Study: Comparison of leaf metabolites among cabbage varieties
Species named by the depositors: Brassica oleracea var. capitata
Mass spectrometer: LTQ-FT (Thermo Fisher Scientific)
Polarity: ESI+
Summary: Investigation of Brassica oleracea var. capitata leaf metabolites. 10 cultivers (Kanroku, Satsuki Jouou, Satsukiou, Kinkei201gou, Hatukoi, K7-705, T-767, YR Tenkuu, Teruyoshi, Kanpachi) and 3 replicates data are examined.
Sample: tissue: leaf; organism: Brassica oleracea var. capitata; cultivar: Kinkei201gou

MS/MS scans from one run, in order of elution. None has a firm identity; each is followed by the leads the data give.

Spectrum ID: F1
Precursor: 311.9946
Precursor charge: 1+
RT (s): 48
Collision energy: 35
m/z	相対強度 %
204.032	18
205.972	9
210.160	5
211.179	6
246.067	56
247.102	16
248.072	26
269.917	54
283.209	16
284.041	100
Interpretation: Reads as inorganic or metal-containing ion. A better scan would help confirm this. Estimated probability 0.78.

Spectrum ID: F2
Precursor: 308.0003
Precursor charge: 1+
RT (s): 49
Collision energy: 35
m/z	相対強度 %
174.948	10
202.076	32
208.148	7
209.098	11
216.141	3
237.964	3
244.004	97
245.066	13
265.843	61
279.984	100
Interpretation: Reads as inorganic or metal-containing ion. A better scan would help confirm this. Estimated probability 0.78.

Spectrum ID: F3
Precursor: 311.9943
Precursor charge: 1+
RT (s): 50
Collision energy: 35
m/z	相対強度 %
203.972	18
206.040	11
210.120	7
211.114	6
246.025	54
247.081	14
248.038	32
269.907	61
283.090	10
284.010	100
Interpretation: Reads as inorganic or metal-containing ion. A better scan would help confirm this. Estimated probability 0.78.

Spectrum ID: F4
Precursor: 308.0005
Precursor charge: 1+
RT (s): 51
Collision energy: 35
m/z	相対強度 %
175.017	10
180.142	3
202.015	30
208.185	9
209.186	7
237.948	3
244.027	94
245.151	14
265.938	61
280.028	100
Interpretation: Reads as inorganic or metal-containing ion. A better scan would help confirm this. Estimated probability 0.78.

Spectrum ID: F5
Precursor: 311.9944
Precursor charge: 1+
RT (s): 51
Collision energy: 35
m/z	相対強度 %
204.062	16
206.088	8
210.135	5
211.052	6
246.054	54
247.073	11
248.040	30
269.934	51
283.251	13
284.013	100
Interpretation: Reads as inorganic or metal-containing ion. A better scan would help confirm this. Estimated probability 0.78.

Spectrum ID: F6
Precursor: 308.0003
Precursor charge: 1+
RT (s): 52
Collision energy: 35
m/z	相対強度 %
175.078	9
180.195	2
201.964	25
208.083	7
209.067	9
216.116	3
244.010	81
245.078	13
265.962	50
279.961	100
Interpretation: Reads as inorganic or metal-containing ion. A better scan would help confirm this. Estimated probability 0.78.

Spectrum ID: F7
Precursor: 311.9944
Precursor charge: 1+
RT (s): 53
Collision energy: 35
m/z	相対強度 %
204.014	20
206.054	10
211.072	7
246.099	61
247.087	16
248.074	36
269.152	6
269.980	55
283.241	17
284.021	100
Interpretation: Reads as inorganic or metal-containing ion. A better scan would help confirm this. Estimated probability 0.78.

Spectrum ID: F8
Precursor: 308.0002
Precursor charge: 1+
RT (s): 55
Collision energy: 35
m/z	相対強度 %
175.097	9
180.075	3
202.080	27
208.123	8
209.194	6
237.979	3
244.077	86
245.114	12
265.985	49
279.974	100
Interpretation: Reads as inorganic or metal-containing ion. A better scan would help confirm this. Estimated probability 0.78.

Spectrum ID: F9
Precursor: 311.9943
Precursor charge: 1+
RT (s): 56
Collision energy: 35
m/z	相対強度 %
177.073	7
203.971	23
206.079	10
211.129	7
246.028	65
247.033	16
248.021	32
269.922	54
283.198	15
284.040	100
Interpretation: Reads as inorganic or metal-containing ion. A better scan would help confirm this. Estimated probability 0.78.

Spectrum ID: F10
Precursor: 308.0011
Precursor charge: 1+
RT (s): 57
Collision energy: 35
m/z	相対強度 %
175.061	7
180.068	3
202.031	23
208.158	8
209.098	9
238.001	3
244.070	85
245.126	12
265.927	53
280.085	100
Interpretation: Reads as inorganic or metal-containing ion. A better scan would help confirm this. Estimated probability 0.78.

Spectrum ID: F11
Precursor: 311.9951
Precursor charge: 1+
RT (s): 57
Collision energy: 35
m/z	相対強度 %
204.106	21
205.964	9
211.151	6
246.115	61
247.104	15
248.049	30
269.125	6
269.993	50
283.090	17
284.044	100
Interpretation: Reads as inorganic or metal-containing ion. A better scan would help confirm this. Estimated probability 0.78.

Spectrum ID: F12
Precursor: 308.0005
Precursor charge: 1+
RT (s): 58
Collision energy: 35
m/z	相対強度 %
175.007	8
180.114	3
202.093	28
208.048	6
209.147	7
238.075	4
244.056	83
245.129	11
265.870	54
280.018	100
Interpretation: Reads as inorganic or metal-containing ion. A better scan would help confirm this. Estimated probability 0.78.

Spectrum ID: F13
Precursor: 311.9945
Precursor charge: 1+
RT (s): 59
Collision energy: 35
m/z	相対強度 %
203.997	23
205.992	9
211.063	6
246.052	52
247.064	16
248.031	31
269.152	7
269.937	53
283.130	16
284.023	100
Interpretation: Reads as inorganic or metal-containing ion. A better scan would help confirm this. Estimated probability 0.78.

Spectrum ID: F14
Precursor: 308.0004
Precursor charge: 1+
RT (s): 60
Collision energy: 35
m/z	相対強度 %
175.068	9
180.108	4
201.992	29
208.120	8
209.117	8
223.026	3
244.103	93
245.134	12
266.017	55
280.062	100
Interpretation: Reads as inorganic or metal-containing ion. A better scan would help confirm this. Estimated probability 0.78.

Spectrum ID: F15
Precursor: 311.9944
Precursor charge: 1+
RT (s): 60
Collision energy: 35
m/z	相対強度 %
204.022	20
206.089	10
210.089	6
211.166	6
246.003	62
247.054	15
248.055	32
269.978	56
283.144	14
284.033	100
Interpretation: Reads as inorganic or metal-containing ion. A better scan would help confirm this. Estimated probability 0.78.
